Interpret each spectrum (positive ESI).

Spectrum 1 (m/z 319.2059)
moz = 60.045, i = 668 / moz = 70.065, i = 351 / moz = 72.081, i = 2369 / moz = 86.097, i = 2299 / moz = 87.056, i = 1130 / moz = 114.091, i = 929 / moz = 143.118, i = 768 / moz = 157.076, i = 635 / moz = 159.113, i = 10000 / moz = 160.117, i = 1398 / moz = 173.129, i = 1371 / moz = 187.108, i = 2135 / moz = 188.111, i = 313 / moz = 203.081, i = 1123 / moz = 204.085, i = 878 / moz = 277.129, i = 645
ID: Fragments with one fitting formula: 173.129 C8H17N2O2+, 159.113 C7H15N2O2+, 143.118 C7H15N2O+, 114.091 C6H12NO+, 87.056 C3H7N2O+, 86.097 C5H12N+, 72.081 C4H10N+, 60.045 C2H6NO+. Often a marker: 86.097 (leucine or isoleucine immonium); isomers are possible. No formula scored well. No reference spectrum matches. Retention time: 1.9 min.

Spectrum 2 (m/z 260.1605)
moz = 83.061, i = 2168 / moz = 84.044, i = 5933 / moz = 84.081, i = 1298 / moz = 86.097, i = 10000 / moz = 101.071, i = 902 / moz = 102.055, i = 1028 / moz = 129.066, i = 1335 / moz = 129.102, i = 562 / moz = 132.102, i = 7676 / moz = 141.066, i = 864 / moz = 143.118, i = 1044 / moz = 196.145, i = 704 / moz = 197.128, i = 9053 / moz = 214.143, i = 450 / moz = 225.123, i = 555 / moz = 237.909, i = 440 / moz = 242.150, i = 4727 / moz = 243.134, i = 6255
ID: Tentatively Gln-Leu, CC(C)CC(NC(=O)C(N)CCC(N)=O)C(=O)O or a related isomer (C11H21N3O4, [M+H]+). Class: Carboxylic acids and derivatives. Retention time: 0.6 min.
Ranked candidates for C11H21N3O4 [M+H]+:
Gln-Leu, CC(C)CC(NC(=O)C(N)CCC(N)=O)C(=O)O 0.33
Gln-Ile, CCC(C)C(NC(=O)C(N)CCC(N)=O)C(=O)O 0.05
other 0.62
Assigned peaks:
243.134 C11H19N2O4+ (loss of NH3)
242.150 C11H20N3O3+ (loss of H2O)
225.123 C11H17N2O3+ (loss of H2O + NH3)
197.128 C10H17N2O2+ (loss of CH5NO2)
196.145 C10H18N3O+ (loss of CH2O2 + H2O)
143.118 C7H15N2O+
141.066 C6H9N2O2+
132.102 C6H14NO2+
129.102 C6H13N2O+
129.066 C5H9N2O2+
102.055 C4H8NO2+
101.071 C4H9N2O+
86.097 C5H12N+
84.081 C5H10N+
84.044 C4H6NO+
83.061 C4H7N2+

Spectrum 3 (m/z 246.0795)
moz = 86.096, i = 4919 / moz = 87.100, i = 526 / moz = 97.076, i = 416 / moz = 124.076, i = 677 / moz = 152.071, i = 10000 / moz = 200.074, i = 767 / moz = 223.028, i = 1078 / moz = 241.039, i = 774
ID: Tentative formulas, best first: C10H16NO4S+, score 0.88. The first would be C10H15NO4S as [M+H]+. If C10H16NO4S+: main product ions: 200.074 C9H14NO2S+, 152.071 C8H10NO2+, 124.076 C7H10NO+, 86.096 C5H12N+. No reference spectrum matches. Retention time: 2.5 min.

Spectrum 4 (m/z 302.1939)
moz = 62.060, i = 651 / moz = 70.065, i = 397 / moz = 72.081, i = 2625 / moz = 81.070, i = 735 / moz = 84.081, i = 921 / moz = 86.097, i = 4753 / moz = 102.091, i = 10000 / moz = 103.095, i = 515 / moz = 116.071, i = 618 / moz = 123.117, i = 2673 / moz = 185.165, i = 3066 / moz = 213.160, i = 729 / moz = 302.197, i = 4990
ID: Best ion formula, uncertain: C15H28NO5+. Retention time: 0.6 min.
Ranked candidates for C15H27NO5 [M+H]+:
CC1(C)CC(OC(=O)CCC(=O)O)CC(C)(C)N1CCO 0.18
CCON1C(C)(C)CC(OC(=O)CCC(=O)O)CC1(C)C 0.05
other 0.77
Assigned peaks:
302.197 C15H28NO5+ (precursor)
123.117 C9H15+
116.071 C5H10NO2+
102.091 C5H12NO+
86.097 C5H12N+
84.081 C5H10N+
81.070 C6H9+
72.081 C4H10N+
62.060 C2H8NO+

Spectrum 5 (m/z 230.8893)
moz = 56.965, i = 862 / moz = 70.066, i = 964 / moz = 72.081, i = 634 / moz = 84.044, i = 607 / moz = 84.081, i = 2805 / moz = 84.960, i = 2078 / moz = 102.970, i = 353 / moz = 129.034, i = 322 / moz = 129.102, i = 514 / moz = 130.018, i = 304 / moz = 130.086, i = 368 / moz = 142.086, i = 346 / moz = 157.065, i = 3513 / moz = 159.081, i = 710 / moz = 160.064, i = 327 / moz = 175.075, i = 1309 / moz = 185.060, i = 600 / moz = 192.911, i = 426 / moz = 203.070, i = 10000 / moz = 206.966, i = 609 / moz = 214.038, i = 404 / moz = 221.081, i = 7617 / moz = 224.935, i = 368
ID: No formula scored well. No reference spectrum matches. Retention time: 0.2 min.

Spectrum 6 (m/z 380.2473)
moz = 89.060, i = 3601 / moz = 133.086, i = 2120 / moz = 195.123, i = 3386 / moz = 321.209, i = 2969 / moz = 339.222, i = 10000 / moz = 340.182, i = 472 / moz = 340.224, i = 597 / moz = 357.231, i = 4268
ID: Fragments with one fitting formula: 133.086 C6H13O3+, 89.060 C4H9O2+. Often a marker: 133.086 (polyethylene glycol unit), 89.060 (polyethylene glycol unit); isomers are possible. No formula scored well. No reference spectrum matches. Retention time: 6.9 min.

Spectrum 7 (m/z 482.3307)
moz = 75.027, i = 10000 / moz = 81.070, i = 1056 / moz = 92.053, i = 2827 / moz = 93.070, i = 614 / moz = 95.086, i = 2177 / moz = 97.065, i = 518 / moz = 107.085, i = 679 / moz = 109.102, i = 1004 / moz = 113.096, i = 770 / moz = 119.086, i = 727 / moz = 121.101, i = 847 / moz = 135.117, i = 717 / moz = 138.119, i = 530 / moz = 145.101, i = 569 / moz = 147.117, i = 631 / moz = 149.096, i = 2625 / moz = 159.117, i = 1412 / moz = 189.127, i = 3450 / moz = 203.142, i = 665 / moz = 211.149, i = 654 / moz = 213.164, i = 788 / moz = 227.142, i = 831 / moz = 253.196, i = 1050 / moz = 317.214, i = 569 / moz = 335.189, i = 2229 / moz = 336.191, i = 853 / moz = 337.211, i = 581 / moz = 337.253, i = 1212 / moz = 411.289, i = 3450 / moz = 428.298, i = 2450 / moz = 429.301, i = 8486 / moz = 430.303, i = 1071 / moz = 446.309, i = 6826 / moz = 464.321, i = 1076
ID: Tentatively CSCCNC(=O)CCC(C)C1CCC2C3C(O)CC4CC(O)CCC4(C)C3CC(O)C12C or a related isomer (C27H47NO4S, [M+H]+). Class: Steroids and steroid derivatives. This scan alone may not settle the call. Retention time: 5.1 min.
Ranked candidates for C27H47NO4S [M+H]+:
CSCCNC(=O)CCC(C)C1CCC2C3C(O)CC4CC(O)CCC4(C)C3CC(O)C12C 0.36
CSCCNC(=O)CCC(C)C1CCC2C3C(O)C(O)C4CC(O)CCC4(C)C3CCC12C 0.11
other 0.53
Assigned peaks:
464.321 C27H46NO3S+ (loss of H2O)
446.309 C27H44NO2S+ (loss of 2 H2O)
428.298 C27H42NOS+ (loss of 3 H2O)
337.253 C24H33O+
317.214 C17H33O3S+
253.196 C19H25+
227.142 C16H19O+
213.164 C16H21+
211.149 C16H19+
189.127 C13H17O+
159.117 C12H15+
149.096 C10H13O+
147.117 C11H15+
145.101 C11H13+
135.117 C10H15+
121.101 C9H13+
119.086 C9H11+
113.096 C7H13O+
109.102 C8H13+
107.085 C8H11+
97.065 C6H9O+
95.086 C7H11+
93.070 C7H9+
92.053 C3H10NS+
81.070 C6H9+
75.027 C3H7S+

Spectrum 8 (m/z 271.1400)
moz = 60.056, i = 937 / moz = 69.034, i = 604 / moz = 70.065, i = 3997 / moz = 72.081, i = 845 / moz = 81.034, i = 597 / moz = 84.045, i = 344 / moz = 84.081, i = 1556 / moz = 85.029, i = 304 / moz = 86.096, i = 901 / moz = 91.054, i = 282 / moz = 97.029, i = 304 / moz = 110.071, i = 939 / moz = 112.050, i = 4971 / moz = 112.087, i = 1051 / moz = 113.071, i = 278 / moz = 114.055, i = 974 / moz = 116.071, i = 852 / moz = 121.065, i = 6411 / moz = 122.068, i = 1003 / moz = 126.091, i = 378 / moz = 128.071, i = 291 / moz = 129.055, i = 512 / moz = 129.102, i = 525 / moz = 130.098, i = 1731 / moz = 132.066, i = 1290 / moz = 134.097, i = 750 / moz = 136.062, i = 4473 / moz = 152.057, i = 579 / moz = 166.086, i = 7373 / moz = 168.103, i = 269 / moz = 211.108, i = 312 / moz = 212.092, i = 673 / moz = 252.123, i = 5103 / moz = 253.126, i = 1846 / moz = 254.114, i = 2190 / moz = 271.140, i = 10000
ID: Likely formula C11H18N4O4 ([M+H]+, ion C11H19N4O4+). Retention time: 0.4 min.
Assigned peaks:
271.140 C11H19N4O4+ (precursor)
254.114 C11H16N3O4+ (loss of NH3)
212.092 C10H14NO4+ (loss of CH5N3)
211.108 C10H15N2O3+ (loss of CH4N2O)
166.086 C9H12NO2+
134.097 C9H12N+
132.066 C5H10NO3+
130.098 C5H12N3O+
129.102 C6H13N2O+
129.055 C6H9O3+
126.091 C7H12NO+
121.065 C8H9O+
116.071 C5H10NO2+
112.087 C5H10N3+
112.050 C4H6N3O+
110.071 C5H8N3+
97.029 C5H5O2+
86.096 C5H12N+
85.029 C4H5O2+
84.081 C5H10N+
84.045 C4H6NO+
81.034 C5H5O+
72.081 C4H10N+
70.065 C4H8N+
69.034 C4H5O+

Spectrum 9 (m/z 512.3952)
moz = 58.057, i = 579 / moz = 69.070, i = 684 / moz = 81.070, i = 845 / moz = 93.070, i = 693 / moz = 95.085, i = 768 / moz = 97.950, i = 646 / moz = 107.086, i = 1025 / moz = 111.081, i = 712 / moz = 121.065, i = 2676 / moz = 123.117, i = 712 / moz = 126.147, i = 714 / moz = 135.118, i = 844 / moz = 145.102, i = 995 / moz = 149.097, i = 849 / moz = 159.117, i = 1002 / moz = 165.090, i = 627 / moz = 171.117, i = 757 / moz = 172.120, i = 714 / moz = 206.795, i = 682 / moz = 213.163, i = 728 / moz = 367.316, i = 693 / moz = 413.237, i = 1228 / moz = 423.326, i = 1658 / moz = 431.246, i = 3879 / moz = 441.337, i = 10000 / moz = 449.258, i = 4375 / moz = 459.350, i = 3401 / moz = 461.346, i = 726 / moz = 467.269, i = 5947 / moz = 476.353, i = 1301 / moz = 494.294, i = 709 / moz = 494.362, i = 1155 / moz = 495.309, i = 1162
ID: Likely formula C29H50O6 ([M+NH4]+, ion C29H54NO6+). Retention time: 5.2 min.

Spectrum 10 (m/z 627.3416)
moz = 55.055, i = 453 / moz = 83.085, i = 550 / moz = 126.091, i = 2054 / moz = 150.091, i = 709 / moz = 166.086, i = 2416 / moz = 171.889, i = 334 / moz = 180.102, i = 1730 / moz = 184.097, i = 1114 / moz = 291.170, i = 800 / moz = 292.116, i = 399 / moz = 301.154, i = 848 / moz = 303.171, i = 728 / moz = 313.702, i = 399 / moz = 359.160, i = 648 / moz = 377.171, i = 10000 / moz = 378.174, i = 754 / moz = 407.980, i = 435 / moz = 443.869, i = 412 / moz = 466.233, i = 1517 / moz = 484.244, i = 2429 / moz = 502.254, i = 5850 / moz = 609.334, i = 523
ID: Best ion formula, uncertain: C33H47N4O8+. Retention time: 4.3 min.
Assigned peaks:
502.254 C26H36N3O7+
484.244 C26H34N3O6+
466.233 C26H32N3O5+
377.171 C19H25N2O6+
359.160 C19H23N2O5+
303.171 C17H23N2O3+
301.154 C17H21N2O3+
291.170 C16H23N2O3+
184.097 C9H14NO3+
180.102 C10H14NO2+
166.086 C9H12NO2+
150.091 C9H12NO+
126.091 C7H12NO+
83.085 C6H11+
55.055 C4H7+

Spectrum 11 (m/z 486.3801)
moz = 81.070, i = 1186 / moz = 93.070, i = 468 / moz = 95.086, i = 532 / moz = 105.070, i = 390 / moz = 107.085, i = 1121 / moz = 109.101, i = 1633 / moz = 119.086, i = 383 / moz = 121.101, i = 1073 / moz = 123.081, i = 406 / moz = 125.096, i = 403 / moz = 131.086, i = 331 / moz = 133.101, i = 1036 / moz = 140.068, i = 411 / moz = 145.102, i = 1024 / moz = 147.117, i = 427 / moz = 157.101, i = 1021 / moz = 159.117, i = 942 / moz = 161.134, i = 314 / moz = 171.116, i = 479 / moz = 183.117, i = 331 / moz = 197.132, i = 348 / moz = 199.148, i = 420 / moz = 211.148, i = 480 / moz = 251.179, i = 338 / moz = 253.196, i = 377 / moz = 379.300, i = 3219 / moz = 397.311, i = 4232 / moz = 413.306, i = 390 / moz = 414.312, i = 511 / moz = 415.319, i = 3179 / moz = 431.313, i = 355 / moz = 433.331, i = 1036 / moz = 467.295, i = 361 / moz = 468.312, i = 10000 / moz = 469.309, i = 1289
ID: Likely formula C27H48O6 ([M+NH4]+, ion C27H52NO6+). Class: Steroids and steroid derivatives. This scan alone may not settle the call. Retention time: 4.2 min.
Assigned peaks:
433.331 C27H45O4+ (loss of 2 H2O + NH3)
415.319 C27H43O3+ (loss of H9NO3)
397.311 C27H41O2+ (loss of H11NO4)
211.148 C16H19+
199.148 C15H19+
171.116 C13H15+
159.117 C12H15+
157.101 C12H13+
147.117 C11H15+
145.102 C11H13+
133.101 C10H13+
125.096 C8H13O+
123.081 C8H11O+
121.101 C9H13+
109.101 C8H13+
107.085 C8H11+
95.086 C7H11+
93.070 C7H9+
81.070 C6H9+

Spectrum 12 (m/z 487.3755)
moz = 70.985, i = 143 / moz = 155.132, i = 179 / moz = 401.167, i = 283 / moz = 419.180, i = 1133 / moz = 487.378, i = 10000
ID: Best ion formula, uncertain: C29H52NaO4+. This ion alone may not settle the call. Retention time: 6.1 min.

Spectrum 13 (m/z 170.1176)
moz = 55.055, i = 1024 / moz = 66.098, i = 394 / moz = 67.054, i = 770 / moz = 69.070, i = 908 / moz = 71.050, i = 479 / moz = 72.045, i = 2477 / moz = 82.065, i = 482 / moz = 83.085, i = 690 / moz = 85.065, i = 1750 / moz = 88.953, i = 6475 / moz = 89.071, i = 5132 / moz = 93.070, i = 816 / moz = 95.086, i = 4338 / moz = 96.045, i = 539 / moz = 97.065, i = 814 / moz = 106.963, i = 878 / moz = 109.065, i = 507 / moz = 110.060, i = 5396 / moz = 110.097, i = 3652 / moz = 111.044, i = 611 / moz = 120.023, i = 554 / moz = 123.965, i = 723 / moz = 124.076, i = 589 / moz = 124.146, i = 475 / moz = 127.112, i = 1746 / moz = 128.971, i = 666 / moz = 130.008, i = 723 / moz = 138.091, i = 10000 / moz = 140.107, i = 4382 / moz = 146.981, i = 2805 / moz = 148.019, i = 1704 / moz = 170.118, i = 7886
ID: Best ion formula, uncertain: C9H16NO2+. Retention time: 2.4 min.
Assigned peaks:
170.118 C9H16NO2+ (precursor)
140.107 C8H14NO+ (loss of CH2O)
138.091 C8H12NO+ (loss of CH4O)
127.112 C8H15O+ (loss of HNCO)
124.076 C7H10NO+ (loss of C2H6O)
111.044 C6H7O2+ (loss of C3H9N)
110.097 C7H12N+ (loss of C2H4O2)
110.060 C6H8NO+ (loss of C3H8O)
109.065 C7H9O+ (loss of C2H7NO)
97.065 C6H9O+ (loss of C3H7NO)
96.045 C5H6NO+ (loss of C4H10O)
95.086 C7H11+ (loss of C2H5NO2)
93.070 C7H9+ (loss of C2H7NO2)
85.065 C5H9O+ (loss of C4H7NO)
83.085 C6H11+ (loss of C3H5NO2)
82.065 C5H8N+ (loss of C4H8O2)
72.045 C3H6NO+ (loss of C6H10O)
71.050 C4H7O+ (loss of C5H9NO)
69.070 C5H9+
67.054 C5H7+
55.055 C4H7+

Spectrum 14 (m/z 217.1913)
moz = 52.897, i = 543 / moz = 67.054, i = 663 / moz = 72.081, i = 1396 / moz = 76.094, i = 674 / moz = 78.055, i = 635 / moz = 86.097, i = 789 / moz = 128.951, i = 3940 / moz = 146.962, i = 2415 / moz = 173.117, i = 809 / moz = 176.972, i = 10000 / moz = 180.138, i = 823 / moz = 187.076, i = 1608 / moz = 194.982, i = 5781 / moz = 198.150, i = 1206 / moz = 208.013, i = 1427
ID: Fragments with one fitting formula: 86.097 C5H12N+, 78.055 C2H8NO2+, 72.081 C4H10N+, 67.054 C5H7+. No formula scored well. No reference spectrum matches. Retention time: 2.6 min.

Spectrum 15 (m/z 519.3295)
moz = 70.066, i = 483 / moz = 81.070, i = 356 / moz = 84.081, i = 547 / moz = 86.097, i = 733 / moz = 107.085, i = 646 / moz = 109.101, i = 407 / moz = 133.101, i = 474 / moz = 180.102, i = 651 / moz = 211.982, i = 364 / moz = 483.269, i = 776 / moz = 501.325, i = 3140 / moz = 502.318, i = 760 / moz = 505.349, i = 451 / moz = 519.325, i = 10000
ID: Fragments with one fitting formula: 133.101 C10H13+, 109.101 C8H13+, 107.085 C8H11+, 86.097 C5H12N+, 84.081 C5H10N+, 81.070 C6H9+, 70.066 C4H8N+. Often a marker: 86.097 (leucine or isoleucine immonium), 84.081 (lysine or pipecolate immonium), 70.066 (proline immonium); isomers are possible. No formula scored well. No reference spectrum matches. Retention time: 3.6 min.

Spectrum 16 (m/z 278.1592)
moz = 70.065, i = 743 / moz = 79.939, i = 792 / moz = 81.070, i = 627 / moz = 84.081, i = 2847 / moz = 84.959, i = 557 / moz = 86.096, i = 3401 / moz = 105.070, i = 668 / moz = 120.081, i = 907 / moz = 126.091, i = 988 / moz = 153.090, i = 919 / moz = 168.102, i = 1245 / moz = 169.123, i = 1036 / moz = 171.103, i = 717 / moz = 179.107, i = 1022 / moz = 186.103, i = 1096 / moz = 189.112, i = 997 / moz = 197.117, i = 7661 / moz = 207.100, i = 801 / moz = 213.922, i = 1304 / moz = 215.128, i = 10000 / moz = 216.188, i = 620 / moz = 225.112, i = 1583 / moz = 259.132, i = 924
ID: Best ion formula, uncertain: C12H24NO6+. Retention time: 3.1 min.
Assigned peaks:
225.112 C12H17O4+ (loss of 2 H2O + NH3)
215.128 C11H19O4+ (loss of CH5NO2)
197.117 C11H17O3+ (loss of CH7NO3)
189.112 C9H17O4+ (loss of C3H7NO2)
179.107 C11H15O2+ (loss of CH9NO4)
169.123 C10H17O2+
168.102 C9H14NO2+
153.090 C9H13O2+
126.091 C7H12NO+
120.081 C8H10N+
105.070 C8H9+
86.096 C5H12N+
84.081 C5H10N+
81.070 C6H9+
70.065 C4H8N+

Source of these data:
Species: Rattus norvegicus
Instrument: maXis
Material: feces
Method: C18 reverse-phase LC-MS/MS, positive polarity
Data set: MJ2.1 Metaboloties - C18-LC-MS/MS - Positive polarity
